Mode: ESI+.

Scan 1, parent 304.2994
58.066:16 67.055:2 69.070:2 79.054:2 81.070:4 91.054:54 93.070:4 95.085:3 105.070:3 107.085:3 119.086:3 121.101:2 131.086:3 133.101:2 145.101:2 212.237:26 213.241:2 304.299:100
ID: Tentatively Benzododecinium, CCCCCCCCCCCC[N+](C)(C)Cc1ccccc1 or a related isomer (C21H38N, [M]+). Class: Benzene and substituted derivatives. Estimated probability 0.66. Elutes at 4.4 min.
Assigned peaks: 58.066 = C3H8N+; 67.055 = C5H7+; 79.054 = C6H7+; 81.070 = C6H9+; 91.054 = C7H7+; 93.070 = C7H9+; 95.085 = C7H11+; 105.070 = C8H9+; 107.085 = C8H11+; 119.086 = C9H11+; 131.086 = C10H11+; 145.101 = C11H13+; 212.237 = C14H30N+; 304.299 = C21H38N+ precursor
Chance of each structure for C21H38N [M]+: Benzododecinium, CCCCCCCCCCCC[N+](C)(C)Cc1ccccc1 (0.66); not listed (0.34)

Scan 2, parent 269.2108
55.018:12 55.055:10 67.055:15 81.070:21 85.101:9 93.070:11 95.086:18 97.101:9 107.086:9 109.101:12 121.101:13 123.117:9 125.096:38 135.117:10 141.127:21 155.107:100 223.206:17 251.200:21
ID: A weak lead: FA 16:2;O, C16H28O3, [M+H]+. Estimated probability 0.55. Elutes at 4.2 min.
Assigned peaks: 55.018 = C3H3O+; 55.055 = C4H7+; 67.055 = C5H7+; 81.070 = C6H9+; 85.101 = C6H13+; 93.070 = C7H9+; 95.086 = C7H11+; 97.101 = C7H13+; 107.086 = C8H11+; 109.101 = C8H13+; 121.101 = C9H13+; 123.117 = C9H15+; 125.096 = C8H13O+; 135.117 = C10H15+; 141.127 = C9H17O+; 155.107 = C9H15O2+; 223.206 = C15H27O+; 251.200 = C16H27O2+

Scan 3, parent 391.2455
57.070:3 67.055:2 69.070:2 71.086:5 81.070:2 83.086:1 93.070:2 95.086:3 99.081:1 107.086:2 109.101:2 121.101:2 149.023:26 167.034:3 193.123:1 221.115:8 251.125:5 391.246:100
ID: Tentative composition C21H36NaO5+. Estimated probability 0.57. Elutes at 4.4 min.
Assigned peaks: 57.070 = C4H9+; 67.055 = C5H7+; 69.070 = C5H9+; 71.086 = C5H11+; 81.070 = C6H9+; 83.086 = C6H11+; 93.070 = C7H9+; 95.086 = C7H11+; 99.081 = C6H11O+; 107.086 = C8H11+; 109.101 = C8H13+; 121.101 = C9H13+; 149.023 = C8H5O3+; 167.034 = C8H7O4+; 193.123 = C12H17O2+; 221.115 = C11H18NaO3+; 251.125 = C12H20NaO4+; 391.246 = C21H36NaO5+ precursor

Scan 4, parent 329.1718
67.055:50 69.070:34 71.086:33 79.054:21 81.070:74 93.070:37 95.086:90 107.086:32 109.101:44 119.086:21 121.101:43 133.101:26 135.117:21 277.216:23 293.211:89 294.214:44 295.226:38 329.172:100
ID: Tentative composition C18H26NaO4+. Estimated probability 0.50. Elutes at 4.2 min.
Assigned peaks: 67.055 = C5H7+; 69.070 = C5H9+; 71.086 = C5H11+; 79.054 = C6H7+; 81.070 = C6H9+; 93.070 = C7H9+; 95.086 = C7H11+; 107.086 = C8H11+; 109.101 = C8H13+; 119.086 = C9H11+; 121.101 = C9H13+; 133.101 = C10H13+; 135.117 = C10H15+; 329.172 = C18H26NaO4+ precursor

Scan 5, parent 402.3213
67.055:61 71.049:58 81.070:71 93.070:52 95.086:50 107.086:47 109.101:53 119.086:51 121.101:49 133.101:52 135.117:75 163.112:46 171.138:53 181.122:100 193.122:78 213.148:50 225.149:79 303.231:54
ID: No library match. Formula candidates: C22H44NO5+ (score 0.76, explains 94%). If C22H44NO5+: peaks explained: 303.231 C20H31O2+, 213.148 C12H21O3+, 193.122 C12H17O2+, 181.122 C11H17O2+, 171.138 C10H19O2+, 163.112 C11H15O+, 135.117 C10H15+, 133.101 C10H13+, 121.101 C9H13+, 119.086 C9H11+, 109.101 C8H13+, 107.086 C8H11+, 95.086 C7H11+, 93.070 C7H9+, 81.070 C6H9+, 71.049 C4H7O+, 67.055 C5H7+. Elutes at 4.3 min.

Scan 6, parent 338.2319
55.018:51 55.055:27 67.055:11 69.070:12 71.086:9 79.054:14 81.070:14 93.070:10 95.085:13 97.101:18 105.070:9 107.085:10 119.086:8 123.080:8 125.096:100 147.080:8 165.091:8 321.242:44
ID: Tentative composition C19H32NO4+. Estimated probability 0.81. Elutes at 4.6 min.
Assigned peaks: 55.018 = C3H3O+; 55.055 = C4H7+; 67.055 = C5H7+; 69.070 = C5H9+; 71.086 = C5H11+; 79.054 = C6H7+; 81.070 = C6H9+; 93.070 = C7H9+; 95.085 = C7H11+; 97.101 = C7H13+; 105.070 = C8H9+; 107.085 = C8H11+; 119.086 = C9H11+; 123.080 = C8H11O+; 125.096 = C8H13O+; 147.080 = C10H11O+; 165.091 = C10H13O2+

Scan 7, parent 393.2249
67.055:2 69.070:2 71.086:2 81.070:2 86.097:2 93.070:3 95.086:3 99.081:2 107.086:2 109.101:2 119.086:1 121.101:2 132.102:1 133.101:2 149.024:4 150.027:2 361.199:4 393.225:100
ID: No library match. No formula scored well. Precursor loses CH4O to 361.199. Low-mass fragments fit 133.101 C10H13+, 121.101 C9H13+, 119.086 C9H11+, 109.101 C8H13+, 107.086 C8H11+, 95.086 C7H11+, 93.070 C7H9+, 86.097 C5H12N+, 81.070 C6H9+, 71.086 C5H11+, 69.070 C5H9+, 67.055 C5H7+. Commonly read as 86.097 (leucine or isoleucine immonium), though other structures fit. Elutes at 4.5 min.

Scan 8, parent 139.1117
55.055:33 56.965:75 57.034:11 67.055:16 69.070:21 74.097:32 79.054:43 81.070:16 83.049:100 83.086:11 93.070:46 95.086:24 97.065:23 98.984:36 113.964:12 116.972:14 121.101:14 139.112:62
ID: Ion C9H15O+, likely [M+H]+ of C9H14O; structure open. Estimated probability 0.71. Elutes at 4.3 min.
Assigned peaks: 55.055 = C4H7+; 57.034 = C3H5O+; 67.055 = C5H7+; 69.070 = C5H9+; 79.054 = C6H7+; 81.070 = C6H9+; 83.049 = C5H7O+; 83.086 = C6H11+; 93.070 = C7H9+; 95.086 = C7H11+; 97.065 = C6H9O+; 121.101 = C9H13+; 139.112 = C9H15O+ precursor
Chance of each structure for C9H14O [M+H]+: 2,4-Nonadienal, CCCCC=CC=CC=O (0.28); 7-methylocta-2,4-dienal, CC(C)CC=CC=CC=O (0.03); not listed (0.69)

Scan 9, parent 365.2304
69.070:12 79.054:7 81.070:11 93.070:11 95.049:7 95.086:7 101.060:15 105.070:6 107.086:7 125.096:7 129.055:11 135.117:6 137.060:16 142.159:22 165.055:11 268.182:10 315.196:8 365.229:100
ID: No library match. No formula scored well. Low-mass fragments fit 142.159 C9H20N+, 135.117 C10H15+, 107.086 C8H11+, 105.070 C8H9+, 95.086 C7H11+, 93.070 C7H9+, 81.070 C6H9+, 79.054 C6H7+, 69.070 C5H9+. Elutes at 4.6 min.

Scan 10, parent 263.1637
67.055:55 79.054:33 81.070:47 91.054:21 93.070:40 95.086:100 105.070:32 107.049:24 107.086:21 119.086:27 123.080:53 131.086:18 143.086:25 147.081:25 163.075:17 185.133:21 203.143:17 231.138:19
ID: Tentative composition C14H24NaO3+. Estimated probability 0.88. Elutes at 4.3 min.
Assigned peaks: 67.055 = C5H7+; 79.054 = C6H7+; 81.070 = C6H9+; 91.054 = C7H7+; 93.070 = C7H9+; 95.086 = C7H11+; 105.070 = C8H9+; 107.049 = C7H7O+; 107.086 = C8H11+; 119.086 = C9H11+; 123.080 = C8H11O+; 131.086 = C10H11+; 143.086 = C11H11+; 185.133 = C14H17+; 203.143 = C14H19O+

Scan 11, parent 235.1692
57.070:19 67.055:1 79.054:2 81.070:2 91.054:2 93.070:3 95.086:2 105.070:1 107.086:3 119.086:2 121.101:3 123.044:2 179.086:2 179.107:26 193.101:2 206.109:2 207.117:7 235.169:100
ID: Composition C15H23O2+; not identified further. A better scan would help confirm this. Estimated probability 0.98. Elutes at 4.4 min.
Assigned peaks: 57.070 = C4H9+; 67.055 = C5H7+; 79.054 = C6H7+; 81.070 = C6H9+; 91.054 = C7H7+; 93.070 = C7H9+; 95.086 = C7H11+; 105.070 = C8H9+; 107.086 = C8H11+; 119.086 = C9H11+; 121.101 = C9H13+; 123.044 = C7H7O2+; 179.107 = C11H15O2+; 235.169 = C15H23O2+ precursor
Chance of each structure for C15H22O2 [M+H]+: 3,5-Ditert-butyl-4-hydroxybenzaldehyde, CC(C)(C)c1cc(C=O)cc(C(C)(C)C)c1O (0.11); 3,5-Di-tert-butylsalicylaldehyde, CC(C)(C)c1cc(C=O)c(O)c(C(C)(C)C)c1 (0.03); not listed (0.86)

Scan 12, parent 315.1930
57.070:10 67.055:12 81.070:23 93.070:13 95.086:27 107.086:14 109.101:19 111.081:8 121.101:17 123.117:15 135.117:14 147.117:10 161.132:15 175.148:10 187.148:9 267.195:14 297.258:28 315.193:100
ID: Tentative composition C20H27O3+. A better scan would help confirm this. Estimated probability 0.76. Elutes at 4.3 min.
Assigned peaks: 57.070 = C4H9+; 67.055 = C5H7+; 81.070 = C6H9+; 93.070 = C7H9+; 95.086 = C7H11+; 107.086 = C8H11+; 109.101 = C8H13+; 111.081 = C7H11O+; 121.101 = C9H13+; 123.117 = C9H15+; 135.117 = C10H15+; 147.117 = C11H15+; 161.132 = C12H17+; 175.148 = C13H19+; 187.148 = C14H19+; 315.193 = C20H27O3+ precursor

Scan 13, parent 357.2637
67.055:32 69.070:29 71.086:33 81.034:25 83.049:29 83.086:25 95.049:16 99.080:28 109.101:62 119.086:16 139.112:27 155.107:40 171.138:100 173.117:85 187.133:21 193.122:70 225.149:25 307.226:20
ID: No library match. Formula candidates: C20H37O5+ (score 0.76, explains 100%). The first would be C20H36O5 as [M+H]+. If C20H37O5+: fragments: 307.226 C19H31O3+, 225.149 C13H21O3+, 193.122 C12H17O2+, 187.133 C10H19O3+, 173.117 C9H17O3+, 171.138 C10H19O2+, 155.107 C9H15O2+, 139.112 C9H15O+, 119.086 C9H11+, 109.101 C8H13+, 99.080 C6H11O+, 95.049 C6H7O+, 83.086 C6H11+, 83.049 C5H7O+, 81.034 C5H5O+, 71.086 C5H11+, 69.070 C5H9+, 67.055 C5H7+. Elutes at 4.3 min.

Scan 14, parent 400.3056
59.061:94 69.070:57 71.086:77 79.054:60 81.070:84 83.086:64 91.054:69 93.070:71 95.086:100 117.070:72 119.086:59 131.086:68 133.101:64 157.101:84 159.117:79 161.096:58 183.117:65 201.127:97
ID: Tentative composition C22H42NO5+. Estimated probability 0.68. Elutes at 4.2 min.
Assigned peaks: 69.070 = C5H9+; 71.086 = C5H11+; 79.054 = C6H7+; 81.070 = C6H9+; 83.086 = C6H11+; 91.054 = C7H7+; 93.070 = C7H9+; 95.086 = C7H11+; 117.070 = C9H9+; 119.086 = C9H11+; 131.086 = C10H11+; 133.101 = C10H13+; 157.101 = C12H13+; 159.117 = C12H15+; 161.096 = C11H13O+; 183.117 = C14H15+; 201.127 = C14H17O+

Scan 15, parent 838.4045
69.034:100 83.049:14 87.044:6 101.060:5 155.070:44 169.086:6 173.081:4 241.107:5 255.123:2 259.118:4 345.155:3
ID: Ion C38H64NO19+, likely [M+NH4]+ of C38H60O19; structure open. Estimated probability 0.76. Elutes at 4.4 min.
Assigned peaks: 69.034 = C4H5O+; 83.049 = C5H7O+; 87.044 = C4H7O2+; 101.060 = C5H9O2+; 155.070 = C8H11O3+; 169.086 = C9H13O3+; 173.081 = C8H13O4+; 241.107 = C12H17O5+; 259.118 = C12H19O6+
Chance of each structure for C38H60O19 [M+NH4]+: CCOC(=O)CC(C)OC(=O)CC(C)OC(=O)CC(C)OC(=O)CC(C)OC(=O)CC(C)OC(=O)CC(C)OC(=O)CC(C)OC(=O)CC(C)OC(=O)CC(C)O (in silico) (0.15); not listed (0.85)

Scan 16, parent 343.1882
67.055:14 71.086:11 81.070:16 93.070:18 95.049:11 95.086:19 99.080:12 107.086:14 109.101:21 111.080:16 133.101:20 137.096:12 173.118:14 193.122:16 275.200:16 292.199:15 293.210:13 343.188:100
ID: Tentative composition C21H27O4+. The call may need more than this one scan. Estimated probability 0.56. Elutes at 4.2 min.
Assigned peaks: 67.055 = C5H7+; 71.086 = C5H11+; 81.070 = C6H9+; 93.070 = C7H9+; 95.049 = C6H7O+; 95.086 = C7H11+; 99.080 = C6H11O+; 107.086 = C8H11+; 109.101 = C8H13+; 111.080 = C7H11O+; 133.101 = C10H13+; 137.096 = C9H13O+; 173.118 = C9H17O3+; 193.122 = C12H17O2+; 343.188 = C21H27O4+ precursor

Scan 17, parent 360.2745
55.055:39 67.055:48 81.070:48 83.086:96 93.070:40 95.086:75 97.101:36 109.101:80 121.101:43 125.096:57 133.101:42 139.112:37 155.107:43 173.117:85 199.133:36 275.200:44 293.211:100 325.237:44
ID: A weak lead: FA 18:2;O3 methyl ester, C19H34O5, [M+NH4]+. Estimated probability 0.52. Elutes at 4.2 min.
Assigned peaks: 55.055 = C4H7+; 67.055 = C5H7+; 81.070 = C6H9+; 83.086 = C6H11+; 93.070 = C7H9+; 95.086 = C7H11+; 97.101 = C7H13+; 109.101 = C8H13+; 121.101 = C9H13+; 125.096 = C8H13O+; 133.101 = C10H13+; 139.112 = C9H15O+; 155.107 = C9H15O2+; 173.117 = C9H17O3+; 199.133 = C11H19O3+; 275.200 = C18H27O2+; 293.211 = C18H29O3+; 325.237 = C19H33O4+

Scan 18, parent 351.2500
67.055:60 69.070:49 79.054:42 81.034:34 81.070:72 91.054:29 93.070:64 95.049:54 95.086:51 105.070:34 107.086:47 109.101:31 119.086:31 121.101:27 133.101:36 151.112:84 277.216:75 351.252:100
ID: Tentative composition C21H35O4+. Estimated probability 0.80. Elutes at 4.2 min.
Assigned peaks: 67.055 = C5H7+; 69.070 = C5H9+; 79.054 = C6H7+; 81.034 = C5H5O+; 81.070 = C6H9+; 91.054 = C7H7+; 93.070 = C7H9+; 95.049 = C6H7O+; 95.086 = C7H11+; 105.070 = C8H9+; 107.086 = C8H11+; 109.101 = C8H13+; 119.086 = C9H11+; 121.101 = C9H13+; 133.101 = C10H13+; 151.112 = C10H15O+; 277.216 = C18H29O2+; 351.252 = C21H35O4+ precursor

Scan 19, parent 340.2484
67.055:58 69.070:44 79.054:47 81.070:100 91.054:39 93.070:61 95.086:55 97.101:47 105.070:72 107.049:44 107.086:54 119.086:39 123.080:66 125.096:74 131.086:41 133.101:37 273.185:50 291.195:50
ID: A weak lead: FA 18:4;O2 methyl ester, C19H30O4, [M+NH4]+. Estimated probability 0.55. Elutes at 4.3 min.
Assigned peaks: 67.055 = C5H7+; 69.070 = C5H9+; 79.054 = C6H7+; 81.070 = C6H9+; 91.054 = C7H7+; 93.070 = C7H9+; 95.086 = C7H11+; 97.101 = C7H13+; 105.070 = C8H9+; 107.049 = C7H7O+; 107.086 = C8H11+; 119.086 = C9H11+; 123.080 = C8H11O+; 125.096 = C8H13O+; 131.086 = C10H11+; 133.101 = C10H13+; 273.185 = C18H25O2+; 291.195 = C18H27O3+

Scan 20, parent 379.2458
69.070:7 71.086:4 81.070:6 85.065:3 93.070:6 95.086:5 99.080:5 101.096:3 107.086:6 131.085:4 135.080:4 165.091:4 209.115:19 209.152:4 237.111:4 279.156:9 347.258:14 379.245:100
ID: Ion C22H35O5+, likely [M+H]+ of C22H34O5; structure open. A better scan would help confirm this. Estimated probability 0.74. Elutes at 4.5 min.
Assigned peaks: 69.070 = C5H9+; 71.086 = C5H11+; 81.070 = C6H9+; 85.065 = C5H9O+; 93.070 = C7H9+; 95.086 = C7H11+; 99.080 = C6H11O+; 101.096 = C6H13O+; 107.086 = C8H11+; 131.085 = C10H11+; 135.080 = C9H11O+; 165.091 = C10H13O2+; 237.111 = C13H17O4+; 379.245 = C22H35O5+ precursor

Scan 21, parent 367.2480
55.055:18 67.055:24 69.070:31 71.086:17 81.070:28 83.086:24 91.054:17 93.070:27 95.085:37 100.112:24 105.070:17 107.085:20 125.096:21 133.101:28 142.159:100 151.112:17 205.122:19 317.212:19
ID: Ion C21H35O5+, likely [M+H]+ of C21H34O5; structure open. Estimated probability 0.72. Elutes at 4.6 min.
Assigned peaks: 55.055 = C4H7+; 67.055 = C5H7+; 69.070 = C5H9+; 71.086 = C5H11+; 81.070 = C6H9+; 83.086 = C6H11+; 91.054 = C7H7+; 93.070 = C7H9+; 95.085 = C7H11+; 105.070 = C8H9+; 107.085 = C8H11+; 125.096 = C8H13O+; 133.101 = C10H13+; 151.112 = C10H15O+; 205.122 = C13H17O2+; 317.212 = C20H29O3+

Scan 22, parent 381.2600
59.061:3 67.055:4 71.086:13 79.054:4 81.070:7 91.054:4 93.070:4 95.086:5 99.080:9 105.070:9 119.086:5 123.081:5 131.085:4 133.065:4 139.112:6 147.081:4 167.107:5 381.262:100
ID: Tentative composition C20H38NaO5+. This ion alone may not settle the call. Estimated probability 0.69. Elutes at 4.4 min.
Assigned peaks: 67.055 = C5H7+; 71.086 = C5H11+; 79.054 = C6H7+; 81.070 = C6H9+; 91.054 = C7H7+; 93.070 = C7H9+; 95.086 = C7H11+; 99.080 = C6H11O+; 105.070 = C8H9+; 119.086 = C9H11+; 123.081 = C8H11O+; 131.085 = C10H11+; 133.065 = C9H9O+; 139.112 = C9H15O+; 147.081 = C10H11O+; 167.107 = C10H15O2+; 381.262 = C20H38NaO5+ precursor

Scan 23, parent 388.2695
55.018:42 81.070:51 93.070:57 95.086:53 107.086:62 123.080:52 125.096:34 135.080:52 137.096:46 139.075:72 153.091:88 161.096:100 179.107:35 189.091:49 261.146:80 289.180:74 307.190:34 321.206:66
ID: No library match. No formula scored well. Low-mass fragments fit 107.086 C8H11+, 95.086 C7H11+, 93.070 C7H9+, 81.070 C6H9+, 55.018 C3H3O+. Elutes at 4.4 min.

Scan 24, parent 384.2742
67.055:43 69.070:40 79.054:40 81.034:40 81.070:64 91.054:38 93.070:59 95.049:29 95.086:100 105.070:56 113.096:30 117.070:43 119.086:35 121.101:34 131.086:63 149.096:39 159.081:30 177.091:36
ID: A weak lead: FA 20:4;O3 methyl ester, C21H34O5, [M+NH4]+. Estimated probability 0.50. Elutes at 4.2 min.
Assigned peaks: 67.055 = C5H7+; 69.070 = C5H9+; 79.054 = C6H7+; 81.034 = C5H5O+; 81.070 = C6H9+; 91.054 = C7H7+; 93.070 = C7H9+; 95.049 = C6H7O+; 95.086 = C7H11+; 105.070 = C8H9+; 113.096 = C7H13O+; 117.070 = C9H9+; 119.086 = C9H11+; 121.101 = C9H13+; 131.086 = C10H11+; 149.096 = C10H13O+; 159.081 = C11H11O+; 177.091 = C11H13O2+

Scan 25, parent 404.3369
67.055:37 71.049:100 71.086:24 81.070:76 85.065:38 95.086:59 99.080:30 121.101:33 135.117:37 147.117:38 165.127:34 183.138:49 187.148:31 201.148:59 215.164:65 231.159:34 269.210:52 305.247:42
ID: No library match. Formula candidates: C22H46NO5+ (score 0.70, explains 94%). The first would be C22H42O5 as [M+NH4]+. If C22H46NO5+: main product ions: 305.247 C20H33O2+, 231.159 C12H23O4+, 215.164 C12H23O3+, 201.148 C11H21O3+, 187.148 C14H19+, 183.138 C11H19O2+, 165.127 C11H17O+, 147.117 C11H15+, 135.117 C10H15+, 121.101 C9H13+, 99.080 C6H11O+, 95.086 C7H11+, 85.065 C5H9O+, 81.070 C6H9+, 71.086 C5H11+, 71.049 C4H7O+, 67.055 C5H7+. Elutes at 4.5 min.

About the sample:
Source given for the study: environmental samples
Acquired on: Q Exactive
Preparation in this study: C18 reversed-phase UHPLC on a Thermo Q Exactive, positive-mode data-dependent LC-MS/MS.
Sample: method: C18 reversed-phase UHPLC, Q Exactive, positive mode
Dataset: EMP 500 Metabolomics
Repository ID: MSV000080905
